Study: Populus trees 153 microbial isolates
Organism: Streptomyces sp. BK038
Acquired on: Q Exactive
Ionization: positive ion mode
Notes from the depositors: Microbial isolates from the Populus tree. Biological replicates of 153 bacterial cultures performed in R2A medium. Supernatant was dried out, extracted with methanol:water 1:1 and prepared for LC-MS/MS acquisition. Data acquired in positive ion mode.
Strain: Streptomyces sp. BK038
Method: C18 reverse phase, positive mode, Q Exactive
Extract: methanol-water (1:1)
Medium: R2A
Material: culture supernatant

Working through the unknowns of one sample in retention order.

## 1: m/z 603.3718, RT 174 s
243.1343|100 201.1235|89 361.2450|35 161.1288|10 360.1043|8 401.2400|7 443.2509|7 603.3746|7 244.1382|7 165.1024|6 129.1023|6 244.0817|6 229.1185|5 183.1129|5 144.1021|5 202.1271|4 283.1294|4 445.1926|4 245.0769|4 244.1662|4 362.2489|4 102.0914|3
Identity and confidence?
Likely CC(=O)NCCCCCN(O)C(=O)CCC(=O)NCCCCCN(O)C(=O)CCC(=O)NCCCCCN(O)C(C)=O or a close isomer (C27H50N6O9, [M+H]+). Class: Fatty Acyls.
Fragment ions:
m/z 603.3746 C27H51N6O9+ (precursor)
m/z 445.1926 C18H29N4O9+
m/z 443.2509 C20H35N4O7+
m/z 401.2400 C18H33N4O6+
m/z 361.2450 C16H33N4O5+
m/z 360.1043 C13H18N3O9+
m/z 244.0817 C10H14NO6+
m/z 243.1343 C11H19N2O4+
m/z 229.1185 C10H17N2O4+
m/z 201.1235 C9H17N2O3+
m/z 183.1129 C9H15N2O2+
m/z 165.1024 C9H13N2O+
m/z 161.1288 C7H17N2O2+
m/z 144.1021 C7H14NO2+
m/z 129.1023 C6H13N2O+
Ranked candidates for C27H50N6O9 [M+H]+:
CC(=O)NCCCCCN(O)C(=O)CCC(=O)NCCCCCN(O)C(=O)CCC(=O)NCCCCCN(O)C(C)=O 18%
other 82%

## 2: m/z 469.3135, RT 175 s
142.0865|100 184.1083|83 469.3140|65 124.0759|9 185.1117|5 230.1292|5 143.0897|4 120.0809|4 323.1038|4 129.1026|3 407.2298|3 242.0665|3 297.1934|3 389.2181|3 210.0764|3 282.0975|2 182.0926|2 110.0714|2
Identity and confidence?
Fragments with one fitting formula: 142.0865 C7H12NO2+, 124.0759 C7H10NO+.

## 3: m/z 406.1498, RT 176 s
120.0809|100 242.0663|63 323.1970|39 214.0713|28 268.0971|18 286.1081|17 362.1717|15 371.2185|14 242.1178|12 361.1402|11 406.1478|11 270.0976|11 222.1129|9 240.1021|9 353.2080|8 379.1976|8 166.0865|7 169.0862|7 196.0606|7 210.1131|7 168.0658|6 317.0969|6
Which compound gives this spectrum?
Best ion formula, uncertain: C20H24NO8+.
Fragment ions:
m/z 406.1478 C20H24NO8+ (precursor)
m/z 286.1081 C16H16NO4+
m/z 270.0976 C12H16NO6+
m/z 268.0971 C16H14NO3+
m/z 242.1178 C15H16NO2+
m/z 242.0663 C10H12NO6+
m/z 240.1021 C15H14NO2+
m/z 222.1129 C12H16NO3+
m/z 214.0713 C9H12NO5+
m/z 210.1131 C11H16NO3+
m/z 196.0606 C9H10NO4+
m/z 169.0862 C9H13O3+
m/z 168.0658 C8H10NO3+
m/z 166.0865 C9H12NO2+
m/z 120.0809 C8H10N+

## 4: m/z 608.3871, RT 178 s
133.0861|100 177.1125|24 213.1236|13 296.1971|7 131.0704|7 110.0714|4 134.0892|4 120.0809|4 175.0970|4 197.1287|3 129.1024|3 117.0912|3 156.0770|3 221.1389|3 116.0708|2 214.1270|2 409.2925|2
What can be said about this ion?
[M+NH4]+ of C26H54O14, probably HO-PEG13-OH, OCCOCCOCCOCCOCCOCCOCCOCCOCCOCCOCCOCCOCCO. A better scan would help confirm this.
Fragment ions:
m/z 177.1125 C8H17O4+
m/z 133.0861 C6H13O3+
m/z 131.0704 C6H11O3+
Ranked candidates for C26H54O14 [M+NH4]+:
HO-PEG13-OH, OCCOCCOCCOCCOCCOCCOCCOCCOCCOCCOCCOCCOCCO 72%
other 28%

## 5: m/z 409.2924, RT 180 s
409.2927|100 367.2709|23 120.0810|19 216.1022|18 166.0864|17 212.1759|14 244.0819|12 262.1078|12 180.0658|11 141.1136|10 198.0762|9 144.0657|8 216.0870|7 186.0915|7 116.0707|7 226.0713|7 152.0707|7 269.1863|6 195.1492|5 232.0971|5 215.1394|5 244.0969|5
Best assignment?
[M+H-H2O]+ of C20H38N6O4; a weak lead is leupeptin, CC(=O)NC(CC(C)C)C(=O)NC(CC(C)C)C(=O)NC(C=O)CCCNC(=N)N or something close to it. This ion alone may not settle the call.
Fragment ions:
m/z 409.2927 C20H37N6O3+ (precursor)
m/z 367.2709 C19H35N4O3+
m/z 269.1863 C14H25N2O3+
m/z 216.1022 C13H14NO2+
m/z 215.1394 C10H19N2O3+
m/z 212.1759 C11H22N3O+
m/z 195.1492 C11H19N2O+
m/z 186.0915 C12H12NO+
m/z 180.0658 C9H10NO3+
m/z 166.0864 C9H12NO2+
m/z 152.0707 C8H10NO2+
m/z 144.0657 C6H10NO3+
m/z 141.1136 C6H13N4+
m/z 120.0810 C8H10N+
m/z 116.0707 C5H10NO2+

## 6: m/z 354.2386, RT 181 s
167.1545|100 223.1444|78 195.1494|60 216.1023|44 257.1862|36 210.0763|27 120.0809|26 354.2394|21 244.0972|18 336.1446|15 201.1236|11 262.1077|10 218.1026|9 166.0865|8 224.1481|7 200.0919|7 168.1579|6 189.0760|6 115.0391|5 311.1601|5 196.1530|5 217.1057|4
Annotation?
C18H32N3O4+; most likely C18H31N3O4 as [M+H]+. No structure assigned.
Fragment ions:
m/z 354.2394 C18H32N3O4+ (precursor)
m/z 257.1862 C13H25N2O3+
m/z 223.1444 C12H19N2O2+
m/z 210.0763 C10H12NO4+
m/z 201.1236 C9H17N2O3+
m/z 200.0919 C9H14NO4+
m/z 195.1494 C11H19N2O+
m/z 167.1545 C10H19N2+
m/z 166.0865 C9H12NO2+
m/z 120.0809 C8H10N+
m/z 115.0391 C5H7O3+

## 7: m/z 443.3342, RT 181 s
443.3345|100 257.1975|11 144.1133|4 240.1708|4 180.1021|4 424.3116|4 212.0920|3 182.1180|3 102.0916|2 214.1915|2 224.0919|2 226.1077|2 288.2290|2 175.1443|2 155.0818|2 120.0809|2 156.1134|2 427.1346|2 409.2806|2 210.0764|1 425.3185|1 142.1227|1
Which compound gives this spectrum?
C21H43N6O4+; most likely C21H42N6O4 as [M+H]+. No structure assigned. Class: Carboxylic acids and derivatives.
Fragment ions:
m/z 443.3345 C21H43N6O4+ (precursor)
m/z 288.2290 C14H30N3O3+
m/z 257.1975 C12H25N4O2+
m/z 240.1708 C12H22N3O2+
m/z 226.1077 C11H16NO4+
m/z 224.0919 C11H14NO4+
m/z 214.1915 C11H24N3O+
m/z 212.0920 C10H14NO4+
m/z 210.0764 C10H12NO4+
m/z 182.1180 C10H16NO2+
m/z 180.1021 C10H14NO2+
m/z 175.1443 C8H19N2O2+
m/z 156.1134 C7H14N3O+
m/z 155.0818 C7H11N2O2+
m/z 144.1133 C6H14N3O+
m/z 142.1227 C8H16NO+
m/z 120.0809 C8H10N+
m/z 102.0916 C5H12NO+

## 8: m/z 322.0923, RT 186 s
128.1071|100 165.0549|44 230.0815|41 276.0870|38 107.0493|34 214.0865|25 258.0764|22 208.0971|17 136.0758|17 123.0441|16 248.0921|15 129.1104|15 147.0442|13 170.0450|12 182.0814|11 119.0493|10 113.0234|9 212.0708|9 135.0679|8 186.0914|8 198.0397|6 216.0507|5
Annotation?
C15H16NO7+; most likely C15H15NO7 as [M+H]+. No structure assigned. Class: Carboxylic acids and derivatives.
Fragment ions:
m/z 276.0870 C14H14NO5+
m/z 258.0764 C14H12NO4+
m/z 248.0921 C13H14NO4+
m/z 230.0815 C13H12NO3+
m/z 216.0507 C8H10NO6+
m/z 214.0865 C13H12NO2+
m/z 212.0708 C13H10NO2+
m/z 208.0971 C11H14NO3+
m/z 198.0397 C8H8NO5+
m/z 186.0914 C12H12NO+
m/z 182.0814 C9H12NO3+
m/z 170.0450 C7H8NO4+
m/z 165.0549 C9H9O3+
m/z 147.0442 C9H7O2+
m/z 136.0758 C8H10NO+
m/z 123.0441 C7H7O2+
m/z 119.0493 C8H7O+
m/z 113.0234 C5H5O3+
m/z 107.0493 C7H7O+

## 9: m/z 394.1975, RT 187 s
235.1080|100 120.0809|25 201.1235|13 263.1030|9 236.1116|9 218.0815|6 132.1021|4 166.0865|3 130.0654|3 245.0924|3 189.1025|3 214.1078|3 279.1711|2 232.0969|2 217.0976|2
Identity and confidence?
C19H28N3O6+; most likely C19H27N3O6 as [M+H]+. No structure assigned.
Fragment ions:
m/z 263.1030 C13H15N2O4+
m/z 235.1080 C12H15N2O3+
m/z 218.0815 C12H12NO3+
m/z 201.1235 C9H17N2O3+
m/z 120.0809 C8H10N+
Ranked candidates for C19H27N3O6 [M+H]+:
Asp-Phe-Leu, CC(C)CC(NC(=O)C(Cc1ccccc1)NC(=O)C(N)CC(=O)O)C(=O)O 11%
Asp-Phe-Ile, CCC(C)C(NC(=O)C(Cc1ccccc1)NC(=O)C(N)CC(=O)O)C(=O)O 8%
other 81%

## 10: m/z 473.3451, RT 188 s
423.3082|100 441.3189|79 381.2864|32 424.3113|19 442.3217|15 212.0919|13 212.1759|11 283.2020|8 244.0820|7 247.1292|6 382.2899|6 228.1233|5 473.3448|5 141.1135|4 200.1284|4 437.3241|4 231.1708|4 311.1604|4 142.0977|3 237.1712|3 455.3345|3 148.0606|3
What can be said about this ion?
Mass differences fit CH4O to 441.3189.

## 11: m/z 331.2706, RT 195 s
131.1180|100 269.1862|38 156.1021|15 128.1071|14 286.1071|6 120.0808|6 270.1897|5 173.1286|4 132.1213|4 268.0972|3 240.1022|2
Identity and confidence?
Fragments with one fitting formula: 156.1021 C8H14NO2+, 131.1180 C6H15N2O+, 128.1071 C7H14NO+, 120.0808 C8H10N+.

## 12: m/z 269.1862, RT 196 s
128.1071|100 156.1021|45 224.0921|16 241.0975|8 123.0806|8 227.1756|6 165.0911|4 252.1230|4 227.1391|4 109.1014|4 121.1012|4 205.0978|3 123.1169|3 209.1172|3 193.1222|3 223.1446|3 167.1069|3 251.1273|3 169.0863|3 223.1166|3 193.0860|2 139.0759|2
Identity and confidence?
Fragments with one fitting formula: 156.1021 C8H14NO2+, 128.1071 C7H14NO+, 123.0806 C8H11O+. Formula candidates: C14H25N2O3+ (74% of fragment height).

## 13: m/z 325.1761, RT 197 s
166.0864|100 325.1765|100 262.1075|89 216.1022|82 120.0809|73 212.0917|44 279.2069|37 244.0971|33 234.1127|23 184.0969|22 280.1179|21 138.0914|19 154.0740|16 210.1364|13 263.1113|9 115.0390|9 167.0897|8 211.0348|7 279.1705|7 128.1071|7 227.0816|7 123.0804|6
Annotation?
Best ion formula, uncertain: C16H25N2O5+.
Fragment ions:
m/z 325.1765 C16H25N2O5+ (precursor)
m/z 280.1179 C14H18NO5+
m/z 279.1705 C15H23N2O3+
m/z 262.1075 C14H16NO4+
m/z 244.0971 C14H14NO3+
m/z 234.1127 C13H16NO3+
m/z 227.0816 C13H11N2O2+
m/z 216.1022 C13H14NO2+
m/z 212.0917 C10H14NO4+
m/z 211.0348 C8H7N2O5+
m/z 210.1364 C11H18N2O2+•
m/z 184.0969 C9H14NO3+
m/z 166.0864 C9H12NO2+
m/z 154.0740 C7H10N2O2+•
m/z 138.0914 C8H12NO+
m/z 128.1071 C7H14NO+
m/z 123.0804 C8H11O+
m/z 120.0809 C8H10N+
m/z 115.0390 C5H7O3+

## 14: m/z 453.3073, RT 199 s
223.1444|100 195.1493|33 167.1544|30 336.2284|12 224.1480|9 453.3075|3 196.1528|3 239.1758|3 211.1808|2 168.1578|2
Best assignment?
C23H41N4O5+; most likely C23H40N4O5 as [M+H]+. No structure assigned.
Fragment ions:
m/z 453.3075 C23H41N4O5+ (precursor)
m/z 336.2284 C18H30N3O3+
m/z 223.1444 C12H19N2O2+
m/z 195.1493 C11H19N2O+
m/z 167.1544 C10H19N2+

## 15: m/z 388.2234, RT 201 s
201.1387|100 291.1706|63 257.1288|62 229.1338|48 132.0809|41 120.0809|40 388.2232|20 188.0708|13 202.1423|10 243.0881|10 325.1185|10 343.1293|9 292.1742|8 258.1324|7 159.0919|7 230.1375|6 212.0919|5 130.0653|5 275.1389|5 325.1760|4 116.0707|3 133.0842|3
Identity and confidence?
C21H30N3O4+; most likely C21H29N3O4 as [M+H]+. No structure assigned. Class: Carboxylic acids and derivatives.
Fragment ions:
m/z 388.2232 C21H30N3O4+ (precursor)
m/z 291.1706 C16H23N2O3+
m/z 275.1389 C15H19N2O3+
m/z 257.1288 C15H17N2O2+
m/z 229.1338 C14H17N2O+
m/z 212.0919 C10H14NO4+
m/z 201.1387 C13H17N2+
m/z 188.0708 C11H10NO2+
m/z 159.0919 C10H11N2+
m/z 132.0809 C9H10N+
m/z 130.0653 C9H8N+
m/z 120.0809 C8H10N+

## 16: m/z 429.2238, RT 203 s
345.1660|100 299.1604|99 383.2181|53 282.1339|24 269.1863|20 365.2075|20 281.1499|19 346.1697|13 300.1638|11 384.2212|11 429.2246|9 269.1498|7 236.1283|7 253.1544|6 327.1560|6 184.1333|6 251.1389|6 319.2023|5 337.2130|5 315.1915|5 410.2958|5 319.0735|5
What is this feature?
C20H33N2O8+; most likely C20H32N2O8 as [M+H]+. No structure assigned. Class: Carboxylic acids and derivatives.
Fragment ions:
m/z 429.2246 C20H33N2O8+ (precursor)
m/z 383.2181 C19H31N2O6+
m/z 365.2075 C19H29N2O5+
m/z 345.1660 C15H25N2O7+
m/z 337.2130 C18H29N2O4+
m/z 327.1560 C15H23N2O6+
m/z 319.2023 C18H27N2O3+
m/z 315.1915 C15H27N2O5+
m/z 299.1604 C14H23N2O5+
m/z 282.1339 C14H20NO5+
m/z 281.1499 C14H21N2O4+
m/z 269.1863 C14H25N2O3+
m/z 269.1498 C13H21N2O4+
m/z 253.1544 C13H21N2O3+
m/z 251.1389 C13H19N2O3+
m/z 236.1283 C13H18NO3+
m/z 184.1333 C10H18NO2+

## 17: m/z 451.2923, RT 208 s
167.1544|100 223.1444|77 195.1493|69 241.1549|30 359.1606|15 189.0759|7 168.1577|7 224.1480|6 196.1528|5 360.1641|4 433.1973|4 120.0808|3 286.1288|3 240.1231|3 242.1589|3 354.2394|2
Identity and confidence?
Best ion formula, uncertain: C23H39N4O5+.
Fragment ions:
m/z 241.1549 C12H21N2O3+
m/z 223.1444 C12H19N2O2+
m/z 195.1493 C11H19N2O+
m/z 189.0759 C8H13O5+
m/z 167.1544 C10H19N2+

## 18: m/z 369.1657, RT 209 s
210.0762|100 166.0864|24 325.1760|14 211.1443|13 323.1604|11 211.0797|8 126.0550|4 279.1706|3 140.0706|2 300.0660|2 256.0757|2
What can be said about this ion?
C17H25N2O7+; most likely C17H24N2O7 as [M+H]+. No structure assigned. Class: Carboxylic acids and derivatives.
Fragment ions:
m/z 325.1760 C16H25N2O5+
m/z 323.1604 C16H23N2O5+
m/z 211.1443 C11H19N2O2+
m/z 210.0762 C10H12NO4+
m/z 166.0864 C9H12NO2+

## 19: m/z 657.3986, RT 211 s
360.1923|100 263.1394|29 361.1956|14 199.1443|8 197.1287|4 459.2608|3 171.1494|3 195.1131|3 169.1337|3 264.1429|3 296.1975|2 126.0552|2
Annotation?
Likely CC(C)C(N)C(=O)NC(C(=O)NC(C(=O)N1CCCC1C(=O)N1CCCC1C(=O)NC(Cc1ccccc1)C(=O)O)C(C)C)C(C)C or a close isomer (C34H52N6O7, [M+H]+). Class: Polypeptides.
Fragment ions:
m/z 360.1923 C19H26N3O4+
m/z 263.1394 C14H19N2O3+
m/z 199.1443 C10H19N2O2+
m/z 197.1287 C10H17N2O2+
Ranked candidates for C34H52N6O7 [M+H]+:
CC(C)C(N)C(=O)NC(C(=O)NC(C(=O)N1CCCC1C(=O)N1CCCC1C(=O)NC(Cc1ccccc1)C(=O)O)C(C)C)C(C)C 72%
other 28%

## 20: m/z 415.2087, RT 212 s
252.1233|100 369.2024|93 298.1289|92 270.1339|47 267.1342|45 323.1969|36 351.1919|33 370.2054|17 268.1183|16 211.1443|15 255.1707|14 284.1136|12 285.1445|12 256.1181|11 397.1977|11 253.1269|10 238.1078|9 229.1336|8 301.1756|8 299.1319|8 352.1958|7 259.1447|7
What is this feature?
C19H31N2O8+; most likely C19H30N2O8 as [M+H]+. No structure assigned.
Fragment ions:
m/z 397.1977 C19H29N2O7+
m/z 369.2024 C18H29N2O6+
m/z 351.1919 C18H27N2O5+
m/z 323.1969 C17H27N2O4+
m/z 301.1756 C14H25N2O5+
m/z 298.1289 C14H20NO6+
m/z 285.1445 C13H21N2O5+
m/z 284.1136 C13H18NO6+
m/z 270.1339 C13H20NO5+
m/z 268.1183 C13H18NO5+
m/z 267.1342 C13H19N2O4+
m/z 256.1181 C12H18NO5+
m/z 255.1707 C13H23N2O3+
m/z 252.1233 C13H18NO4+
m/z 238.1078 C12H16NO4+
m/z 211.1443 C11H19N2O2+

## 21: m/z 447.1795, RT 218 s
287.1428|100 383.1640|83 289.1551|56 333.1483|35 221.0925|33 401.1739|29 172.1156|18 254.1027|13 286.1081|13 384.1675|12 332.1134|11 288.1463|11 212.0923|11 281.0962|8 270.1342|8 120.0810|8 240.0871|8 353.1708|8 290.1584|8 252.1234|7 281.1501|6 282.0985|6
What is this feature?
Probably not a sample metabolite as such: calcium adduct ion, CaC15H36N2O8Cl+.

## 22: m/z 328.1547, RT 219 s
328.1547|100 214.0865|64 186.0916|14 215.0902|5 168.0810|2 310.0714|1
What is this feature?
C19H22NO4+; most likely C19H21NO4 as [M+H]+. No structure assigned.
Fragment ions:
m/z 328.1547 C19H22NO4+ (precursor)
m/z 214.0865 C13H12NO2+
m/z 186.0916 C12H12NO+
